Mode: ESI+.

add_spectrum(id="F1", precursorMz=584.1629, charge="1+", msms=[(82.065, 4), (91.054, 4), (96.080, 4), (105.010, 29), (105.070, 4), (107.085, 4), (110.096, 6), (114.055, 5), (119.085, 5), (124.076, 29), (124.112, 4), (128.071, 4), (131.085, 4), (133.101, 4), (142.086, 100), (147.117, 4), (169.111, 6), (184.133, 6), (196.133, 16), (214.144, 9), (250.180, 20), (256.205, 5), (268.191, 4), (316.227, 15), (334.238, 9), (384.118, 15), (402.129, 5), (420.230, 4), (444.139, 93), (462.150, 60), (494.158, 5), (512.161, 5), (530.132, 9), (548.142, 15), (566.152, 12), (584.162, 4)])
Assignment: Mass differences fit H2O to 566.152, 2 H2O to 548.142. By mass alone: 142.086 C7H12NO2+, 124.076 C7H10NO+, 119.085 C9H11+, 114.055 C5H8NO2+, 110.096 C7H12N+. Retention time: 631 s.

add_spectrum(id="F2", precursorMz=417.2205, charge="1+", msms=[(114.091, 3), (153.089, 3), (171.099, 9, "C7H16NaO3+"), (214.105, 100, "C8H17NNaO4+"), (226.105, 28, "C9H17NNaO4+ (C8H17NO4 lost)"), (243.132, 8, "C9H20N2NaO4+ (C8H14O4 lost)"), (287.121, 13, "C10H20N2NaO6+ (C7H14O2 lost)"), (417.219, 45, "precursor")])
Assignment: Best ion formula, uncertain: C17H34N2NaO8+. Retention time: 633 s.

add_spectrum(id="F3", precursorMz=442.3009, charge="1+", msms=[(57.073, 6), (59.049, 27, "C3H7O+"), (60.934, 6), (63.001, 6), (67.038, 5), (77.060, 6, "C3H9O2+"), (117.054, 100, "C5H9O3+"), (156.073, 5), (167.137, 6), (199.858, 5), (228.035, 5), (368.185, 16), (438.328, 6)])
Assignment: Likely formula C20H40O9 ([M+NH4]+, ion C20H44NO9+). This scan alone may not settle the call. Retention time: 647 s.

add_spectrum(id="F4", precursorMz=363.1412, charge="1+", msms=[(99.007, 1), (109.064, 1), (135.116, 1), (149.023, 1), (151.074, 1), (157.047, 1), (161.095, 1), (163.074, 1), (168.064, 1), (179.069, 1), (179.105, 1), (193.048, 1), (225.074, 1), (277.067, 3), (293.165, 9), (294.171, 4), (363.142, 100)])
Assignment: Best ion formula, uncertain: C17H24NaO7+. This scan alone may not settle the call. Retention time: 652 s.

add_spectrum(id="F5", precursorMz=405.1153, charge="1+", msms=[(107.086, 2), (109.101, 2), (133.101, 2), (137.058, 3), (149.024, 4, "C8H5O3+"), (163.113, 2), (193.049, 7, "C10H9O4+"), (213.074, 3, "C8H14NaO5+ (C10H8O4 lost)"), (215.126, 4), (291.047, 31, "C12H12NaO7+ (C6H10O2 lost)"), (303.084, 2), (332.211, 7), (347.110, 77, "C16H20NaO7+ (C2H2O2 lost)"), (375.198, 2), (387.235, 3), (405.115, 100, "precursor")])
Assignment: Likely formula C18H22O9 ([M+Na]+, ion C18H22NaO9+). Retention time: 653 s.

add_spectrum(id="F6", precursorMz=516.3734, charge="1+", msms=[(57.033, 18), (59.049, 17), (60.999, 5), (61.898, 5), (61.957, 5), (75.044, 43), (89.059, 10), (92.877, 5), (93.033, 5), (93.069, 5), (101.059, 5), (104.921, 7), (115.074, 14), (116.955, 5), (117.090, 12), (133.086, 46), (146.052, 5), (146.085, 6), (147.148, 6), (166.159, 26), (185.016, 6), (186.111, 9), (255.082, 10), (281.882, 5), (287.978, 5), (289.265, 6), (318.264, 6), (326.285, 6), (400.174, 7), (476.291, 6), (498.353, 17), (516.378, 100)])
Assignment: By mass alone: 166.159 C11H20N+, 133.086 C6H13O3+, 93.033 C6H5O+, 75.044 C3H7O2+, 59.049 C3H7O+, 57.033 C3H5O+. Retention time: 655 s.

add_spectrum(id="F7", precursorMz=445.2402, charge="1+", msms=[(140.045, 1), (155.031, 2, "C5H8NaO4+"), (172.034, 1), (213.074, 1), (271.152, 1, "C12H24NaO5+ (C8H14O4 lost)"), (313.163, 1), (329.192, 3, "C15H30NaO6+ (C5H8O3 lost)"), (371.204, 1, "C17H32NaO7+ (C3H6O2 lost)"), (387.235, 25, "C18H36NaO7+ (C2H2O2 lost)"), (388.239, 4), (445.240, 100, "precursor")])
Assignment: Best ion formula, uncertain: C20H38NaO9+. Another ion of the same compound would help confirm this. Retention time: 657 s.

add_spectrum(id="F8", precursorMz=377.1207, charge="1+", msms=[(149.024, 1, "C8H5O3+"), (193.049, 1, "C10H9O4+ (C7H13NaO4 lost)"), (279.122, 2, "C15H19O5+ (C2H3NaO3 lost)"), (291.047, 4, "C12H12NaO7+ (C5H10O lost)"), (292.050, 1), (319.115, 11, "C15H20NaO6+ (C2H2O2 lost)"), (320.119, 2), (360.271, 1), (377.121, 100, "precursor")])
Assignment: Best ion formula, uncertain: C17H22NaO8+. Retention time: 668 s.

add_spectrum(id="F9", precursorMz=502.3583, charge="1+", msms=[(55.054, 3), (59.049, 7, "C3H7O+"), (71.049, 4, "C4H7O+"), (73.065, 6, "C4H9O+"), (83.049, 19, "C5H7O+"), (87.044, 2), (101.060, 100, "C5H9O2+"), (115.075, 4), (117.054, 2), (117.091, 5, "C6H13O2+"), (141.091, 4, "C8H13O2+"), (159.102, 11, "C8H15O3+"), (217.144, 2)])
Assignment: Best ion formula, uncertain: C23H52NO10+. Retention time: 672 s.

add_spectrum(id="F10", precursorMz=507.3138, charge="1+", msms=[(489.304, 82, "C23H46NaO9+ (H2O lost)"), (490.307, 13), (507.314, 100, "precursor")])
Assignment: Best ion formula, uncertain: C23H48NaO10+. Another ion of the same compound would help confirm this. Retention time: 673 s.

add_spectrum(id="F11", precursorMz=447.2928, charge="1+", msms=[(69.033, 1), (70.065, 1), (87.044, 2, "C4H7O2+"), (99.007, 1, "C4H3O3+"), (115.039, 3, "C5H7O3+"), (116.042, 1), (138.127, 1), (151.075, 2, "C9H11O2+"), (152.078, 1), (157.050, 2, "C7H9O4+"), (169.086, 2, "C9H13O3+"), (170.089, 1), (193.050, 1), (197.081, 15, "C10H13O4+"), (198.084, 8), (250.144, 1), (251.148, 1, "C11H23O6+ (C10H21NaO2 lost)"), (389.249, 1), (447.293, 100, "precursor")])
Assignment: [M+Na]+ of C21H44O8, probably PPG (7), CC(O)COC(C)COC(C)COC(C)COC(C)COC(C)COC(C)CO. Likely class: Organooxygen compounds. Another ion of the same compound would help confirm this. Retention time: 674 s.

add_spectrum(id="F12", precursorMz=442.3374, charge="1+", msms=[(57.033, 6, "C3H5O+"), (59.049, 100, "C3H7O+"), (97.064, 3), (99.080, 5, "C6H11O+"), (101.096, 4, "C6H13O+"), (115.075, 8, "C6H11O2+"), (117.054, 2), (117.091, 61, "C6H13O2+"), (175.133, 10, "C9H19O3+"), (206.081, 2), (229.159, 10, "C16H21O+"), (230.160, 2)])
Assignment: [M+NH4]+ of C21H44O8, probably PPG (7), CC(O)COC(C)COC(C)COC(C)COC(C)COC(C)COC(C)CO. Likely class: Organooxygen compounds. Retention time: 677 s.
Structure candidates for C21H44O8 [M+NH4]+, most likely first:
PPG (7), CC(O)COC(C)COC(C)COC(C)COC(C)COC(C)COC(C)CO 0.84
CC(O)COCC(C)OCC(C)OCC(C)OCC(C)OCC(C)OCC(C)O 0.03
not listed 0.13

add_spectrum(id="F13", precursorMz=295.0883, charge="1+", msms=[(149.023, 1), (189.055, 1), (193.049, 1), (219.057, 12, "C12H12O2P+ (C6H4 lost)"), (220.060, 1), (235.052, 8), (236.055, 1), (295.088, 100, "precursor")])
Assignment: [M+H]+ of C18H15O2P; a weak lead is O=P(Oc1ccccc1)(c1ccccc1)c1ccccc1 or something close to it. Likely class: Benzene and substituted derivatives. Retention time: 682 s.
Structure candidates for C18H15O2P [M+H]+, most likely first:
O=P(Oc1ccccc1)(c1ccccc1)c1ccccc1 0.42
not listed 0.58

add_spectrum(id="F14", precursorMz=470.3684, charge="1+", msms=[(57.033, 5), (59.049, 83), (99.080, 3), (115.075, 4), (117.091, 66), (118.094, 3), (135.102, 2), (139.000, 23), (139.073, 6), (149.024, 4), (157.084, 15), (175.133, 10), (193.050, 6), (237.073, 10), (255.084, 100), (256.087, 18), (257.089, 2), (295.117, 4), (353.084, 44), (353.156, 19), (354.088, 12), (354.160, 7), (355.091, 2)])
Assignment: Likely formula C23H48O8 ([M+NH4]+, ion C23H52NO8+). Retention time: 683 s.

add_spectrum(id="F15", precursorMz=291.2165, charge="1+", msms=[(57.033, 100, "C3H5O+"), (59.049, 61, "C3H7O+"), (69.070, 4), (75.044, 3), (79.054, 3), (81.070, 19, "C6H9+"), (88.075, 4), (97.064, 17, "C6H9O+ (C9H22O4 lost)"), (99.080, 30, "C6H11O+ (C9H20O4 lost)"), (101.096, 4, "C6H13O+ (C9H18O4 lost)"), (107.085, 3), (115.075, 57, "C6H11O2+ (C9H20O3 lost)"), (117.091, 13, "C6H13O2+ (C9H18O3 lost)"), (119.085, 2), (123.080, 3), (149.022, 2), (149.097, 3), (157.122, 24, "C9H17O2+ (C6H14O3 lost)"), (159.117, 2), (165.090, 3), (175.112, 2), (189.093, 2), (205.122, 27), (219.057, 3), (227.143, 4), (231.136, 3), (245.116, 3), (273.150, 4), (273.184, 4)])
Assignment: [M+H]+ of C15H30O5; a weak lead is C=CCOCC(C)OCC(C)OCC(C)OCC(C)O or something close to it. Retention time: 696 s.
Structure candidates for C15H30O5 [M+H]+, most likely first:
C=CCOCC(C)OCC(C)OCC(C)OCC(C)O 0.40
2-[2-[2-(2-prop-2-enoxypropoxy)propoxy]propoxy]propan-1-ol, C=CCOC(C)COC(C)COC(C)COC(C)CO 0.18
not listed 0.42

add_spectrum(id="F16", precursorMz=461.2720, charge="1+", msms=[(389.252, 100, "C18H38NaO7+ (C3H4O2 lost)"), (390.255, 18), (461.273, 56, "precursor")])
Assignment: Likely formula C21H42O9 ([M+Na]+, ion C21H42NaO9+). Retention time: 699 s.
Structure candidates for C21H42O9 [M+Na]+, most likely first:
CC(O)COC(C)COC(C)COC(C)COC(C)COC(C)COCCC(=O)O 0.24
CC(O)COC(C)COC(C)COC(C)COC(C)COC(C)COC(C)C(=O)O (in silico) 0.11
not listed 0.65

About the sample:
Source given for the study: environmental samples
Mass spectrometer: Q Exactive
Preparation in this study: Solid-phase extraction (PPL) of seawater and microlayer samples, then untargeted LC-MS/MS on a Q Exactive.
Sample: extract: solid-phase extraction (PPL); material: filter; setting: seaspray mesocosm
Project: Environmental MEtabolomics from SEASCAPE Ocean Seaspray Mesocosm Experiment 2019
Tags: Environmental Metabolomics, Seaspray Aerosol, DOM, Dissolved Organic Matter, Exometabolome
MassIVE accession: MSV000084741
